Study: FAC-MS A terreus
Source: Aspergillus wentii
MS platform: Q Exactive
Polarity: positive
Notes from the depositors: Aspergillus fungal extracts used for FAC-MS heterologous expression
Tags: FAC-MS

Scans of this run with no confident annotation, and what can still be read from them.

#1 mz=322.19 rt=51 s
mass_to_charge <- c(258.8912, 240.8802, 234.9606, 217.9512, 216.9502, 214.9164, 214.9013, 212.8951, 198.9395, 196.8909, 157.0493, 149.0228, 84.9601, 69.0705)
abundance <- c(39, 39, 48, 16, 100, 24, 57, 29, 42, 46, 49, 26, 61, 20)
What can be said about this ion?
Unknown.

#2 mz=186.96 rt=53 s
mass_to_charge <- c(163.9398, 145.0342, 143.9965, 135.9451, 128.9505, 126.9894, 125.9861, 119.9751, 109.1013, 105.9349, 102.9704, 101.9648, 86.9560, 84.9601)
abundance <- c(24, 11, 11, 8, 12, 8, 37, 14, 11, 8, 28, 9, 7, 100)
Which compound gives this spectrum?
Likely inorganic or metal-containing ion. (p = 0.80)

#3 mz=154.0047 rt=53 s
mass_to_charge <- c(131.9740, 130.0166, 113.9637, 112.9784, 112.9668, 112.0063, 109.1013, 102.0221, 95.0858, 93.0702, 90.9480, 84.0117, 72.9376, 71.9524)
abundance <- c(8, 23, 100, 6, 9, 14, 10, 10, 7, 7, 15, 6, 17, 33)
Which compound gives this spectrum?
No annotation.

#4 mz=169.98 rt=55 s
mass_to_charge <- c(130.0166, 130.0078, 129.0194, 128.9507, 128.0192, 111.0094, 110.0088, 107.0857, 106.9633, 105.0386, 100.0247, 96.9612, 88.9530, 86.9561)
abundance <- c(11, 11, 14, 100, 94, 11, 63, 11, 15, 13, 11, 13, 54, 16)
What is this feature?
Not annotated.

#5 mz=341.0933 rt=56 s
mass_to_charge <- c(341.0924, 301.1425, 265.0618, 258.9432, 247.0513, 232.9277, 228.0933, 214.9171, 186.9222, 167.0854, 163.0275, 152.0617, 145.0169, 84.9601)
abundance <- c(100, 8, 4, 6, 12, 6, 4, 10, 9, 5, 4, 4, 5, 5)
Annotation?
Unknown.

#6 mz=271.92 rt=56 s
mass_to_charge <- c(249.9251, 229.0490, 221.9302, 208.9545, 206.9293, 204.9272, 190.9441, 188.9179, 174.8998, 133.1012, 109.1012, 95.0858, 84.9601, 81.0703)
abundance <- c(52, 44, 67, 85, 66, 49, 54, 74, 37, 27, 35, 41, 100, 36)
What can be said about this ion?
Unknown.

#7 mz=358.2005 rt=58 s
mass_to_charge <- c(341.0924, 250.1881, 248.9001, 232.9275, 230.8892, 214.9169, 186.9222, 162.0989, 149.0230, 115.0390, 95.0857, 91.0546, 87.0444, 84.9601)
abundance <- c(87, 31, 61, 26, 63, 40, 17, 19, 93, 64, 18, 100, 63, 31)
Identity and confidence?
Fragments with one fitting formula: 115.0390 C5H7O3+, 95.0857 C7H11+, 91.0546 C7H7+. Commonly read as 91.0546 (benzyl or tropylium), though other structures fit.

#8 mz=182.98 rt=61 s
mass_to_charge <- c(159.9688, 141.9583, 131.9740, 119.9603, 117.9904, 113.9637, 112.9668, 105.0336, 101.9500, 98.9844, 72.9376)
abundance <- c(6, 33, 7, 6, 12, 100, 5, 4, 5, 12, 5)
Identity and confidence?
Likely inorganic or metal-containing ion. (p = 0.80)

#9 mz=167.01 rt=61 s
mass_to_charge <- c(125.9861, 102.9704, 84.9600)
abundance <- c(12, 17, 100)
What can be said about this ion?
Reads as calcium adduct ion (CaC3H8N2O2Na+). (p = 0.86)

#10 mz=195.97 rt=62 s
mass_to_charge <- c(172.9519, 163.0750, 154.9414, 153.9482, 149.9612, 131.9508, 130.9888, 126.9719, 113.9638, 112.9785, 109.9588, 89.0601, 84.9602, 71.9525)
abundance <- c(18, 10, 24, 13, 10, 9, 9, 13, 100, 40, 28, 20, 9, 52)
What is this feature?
Reads as iron adduct ion (FeC6H6NO3+). (p = 0.96)

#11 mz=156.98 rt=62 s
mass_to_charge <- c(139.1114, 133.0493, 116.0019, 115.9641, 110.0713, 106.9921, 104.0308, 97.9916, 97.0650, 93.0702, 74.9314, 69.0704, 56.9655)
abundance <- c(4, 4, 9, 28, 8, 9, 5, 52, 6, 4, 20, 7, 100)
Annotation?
Unassigned.

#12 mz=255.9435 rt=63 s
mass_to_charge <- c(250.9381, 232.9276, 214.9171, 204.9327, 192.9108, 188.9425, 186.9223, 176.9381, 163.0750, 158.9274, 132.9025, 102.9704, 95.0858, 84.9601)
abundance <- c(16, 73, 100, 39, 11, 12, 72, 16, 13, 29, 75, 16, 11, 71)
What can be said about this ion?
Likely inorganic or metal-containing ion. (p = 0.80)

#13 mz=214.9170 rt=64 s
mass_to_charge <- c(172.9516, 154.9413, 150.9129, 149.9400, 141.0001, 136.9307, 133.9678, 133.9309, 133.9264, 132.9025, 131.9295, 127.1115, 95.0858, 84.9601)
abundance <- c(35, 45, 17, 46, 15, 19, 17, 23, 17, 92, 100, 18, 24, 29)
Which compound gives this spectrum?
Likely inorganic or metal-containing ion. (p = 0.80)

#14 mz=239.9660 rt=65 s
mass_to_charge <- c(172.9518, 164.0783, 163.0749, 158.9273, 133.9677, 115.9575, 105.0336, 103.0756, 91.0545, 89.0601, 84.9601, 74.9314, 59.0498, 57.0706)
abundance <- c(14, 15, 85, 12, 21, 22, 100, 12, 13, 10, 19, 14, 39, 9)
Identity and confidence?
No annotation.

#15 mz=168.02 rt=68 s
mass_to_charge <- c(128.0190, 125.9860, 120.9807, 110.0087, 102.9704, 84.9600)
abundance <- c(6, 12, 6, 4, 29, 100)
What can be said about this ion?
Likely inorganic or metal-containing ion. (p = 0.80)

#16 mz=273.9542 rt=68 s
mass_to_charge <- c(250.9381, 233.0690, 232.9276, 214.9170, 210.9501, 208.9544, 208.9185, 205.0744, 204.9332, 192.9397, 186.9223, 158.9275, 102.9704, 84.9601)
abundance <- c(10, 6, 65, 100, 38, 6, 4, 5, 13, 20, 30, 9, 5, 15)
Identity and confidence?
Likely inorganic or metal-containing ion. (p = 0.80)

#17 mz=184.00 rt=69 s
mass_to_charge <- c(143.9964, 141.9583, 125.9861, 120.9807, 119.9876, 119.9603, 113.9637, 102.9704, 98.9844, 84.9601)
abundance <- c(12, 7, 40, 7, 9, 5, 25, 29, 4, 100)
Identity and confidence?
Likely inorganic or metal-containing ion. This scan alone may not settle the call. (p = 0.78)

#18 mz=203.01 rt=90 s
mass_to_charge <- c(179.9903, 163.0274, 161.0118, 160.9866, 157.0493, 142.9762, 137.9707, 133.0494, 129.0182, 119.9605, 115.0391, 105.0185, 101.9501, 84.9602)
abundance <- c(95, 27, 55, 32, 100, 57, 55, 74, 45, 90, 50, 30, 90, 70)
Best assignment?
Fragments with one fitting formula: 129.0182 C5H5O4+, 115.0391 C5H7O3+.

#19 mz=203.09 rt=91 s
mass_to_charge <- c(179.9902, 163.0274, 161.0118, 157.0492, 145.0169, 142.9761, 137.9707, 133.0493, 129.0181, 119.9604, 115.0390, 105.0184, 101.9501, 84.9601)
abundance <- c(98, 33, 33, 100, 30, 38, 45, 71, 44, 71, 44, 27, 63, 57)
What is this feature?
Fragments with one fitting formula: 157.0492 C7H9O4+, 133.0493 C5H9O4+, 129.0181 C5H5O4+, 115.0390 C5H7O3+, 105.0184 C3H5O4+.

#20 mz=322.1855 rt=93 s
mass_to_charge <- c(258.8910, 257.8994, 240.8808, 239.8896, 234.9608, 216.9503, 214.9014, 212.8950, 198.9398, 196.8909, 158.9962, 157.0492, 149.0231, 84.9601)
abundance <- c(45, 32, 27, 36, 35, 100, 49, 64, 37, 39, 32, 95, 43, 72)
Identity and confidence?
Unknown.

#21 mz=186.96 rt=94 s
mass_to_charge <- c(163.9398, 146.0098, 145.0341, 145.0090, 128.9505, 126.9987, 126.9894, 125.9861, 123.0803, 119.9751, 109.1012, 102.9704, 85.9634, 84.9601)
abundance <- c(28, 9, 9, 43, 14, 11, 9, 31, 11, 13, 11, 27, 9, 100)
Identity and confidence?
Likely inorganic or metal-containing ion. (p = 0.80)

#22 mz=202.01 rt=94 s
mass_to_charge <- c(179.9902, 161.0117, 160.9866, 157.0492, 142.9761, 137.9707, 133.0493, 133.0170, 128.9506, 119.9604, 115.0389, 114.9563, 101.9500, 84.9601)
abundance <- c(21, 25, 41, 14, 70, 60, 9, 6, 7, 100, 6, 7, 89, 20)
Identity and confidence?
No annotation.

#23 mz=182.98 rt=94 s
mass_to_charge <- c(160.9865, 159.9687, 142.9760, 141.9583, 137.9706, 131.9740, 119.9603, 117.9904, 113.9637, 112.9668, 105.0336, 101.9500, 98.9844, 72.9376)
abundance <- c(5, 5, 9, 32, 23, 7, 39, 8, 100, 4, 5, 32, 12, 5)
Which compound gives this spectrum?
Likely inorganic or metal-containing ion. (p = 0.80)

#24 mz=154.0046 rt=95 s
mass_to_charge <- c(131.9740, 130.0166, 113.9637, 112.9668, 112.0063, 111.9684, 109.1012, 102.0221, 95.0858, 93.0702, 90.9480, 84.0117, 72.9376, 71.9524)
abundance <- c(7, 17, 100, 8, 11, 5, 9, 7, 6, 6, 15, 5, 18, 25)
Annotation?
Unassigned.

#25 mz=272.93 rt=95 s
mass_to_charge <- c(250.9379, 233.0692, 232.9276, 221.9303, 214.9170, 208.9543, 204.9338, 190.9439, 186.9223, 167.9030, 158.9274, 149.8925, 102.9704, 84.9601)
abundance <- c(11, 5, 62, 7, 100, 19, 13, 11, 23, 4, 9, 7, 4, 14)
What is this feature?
Likely inorganic or metal-containing ion. (p = 0.80)

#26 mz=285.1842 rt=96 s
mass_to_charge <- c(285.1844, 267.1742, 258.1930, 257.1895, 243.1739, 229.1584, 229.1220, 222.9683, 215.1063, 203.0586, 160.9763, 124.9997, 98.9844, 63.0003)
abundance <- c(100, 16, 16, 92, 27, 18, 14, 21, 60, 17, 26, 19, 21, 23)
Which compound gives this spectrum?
Unknown.

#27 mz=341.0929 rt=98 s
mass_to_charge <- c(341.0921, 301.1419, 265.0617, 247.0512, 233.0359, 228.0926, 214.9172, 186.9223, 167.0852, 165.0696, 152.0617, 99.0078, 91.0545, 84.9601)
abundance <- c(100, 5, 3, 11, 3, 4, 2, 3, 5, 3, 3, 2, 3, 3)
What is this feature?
Fragments with one fitting formula: 99.0078 C4H3O3+, 91.0545 C7H7+. Commonly read as 91.0545 (benzyl or tropylium), though other structures fit.

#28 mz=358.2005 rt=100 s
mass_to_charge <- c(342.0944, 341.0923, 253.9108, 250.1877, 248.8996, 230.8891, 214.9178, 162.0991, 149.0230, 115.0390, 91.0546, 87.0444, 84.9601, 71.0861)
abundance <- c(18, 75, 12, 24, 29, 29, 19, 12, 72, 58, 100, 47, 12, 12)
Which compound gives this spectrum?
Fragments with one fitting formula: 115.0390 C5H7O3+.

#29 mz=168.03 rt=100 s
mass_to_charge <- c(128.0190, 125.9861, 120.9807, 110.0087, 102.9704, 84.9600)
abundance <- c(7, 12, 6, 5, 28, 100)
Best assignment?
Likely inorganic or metal-containing ion. (p = 0.65)
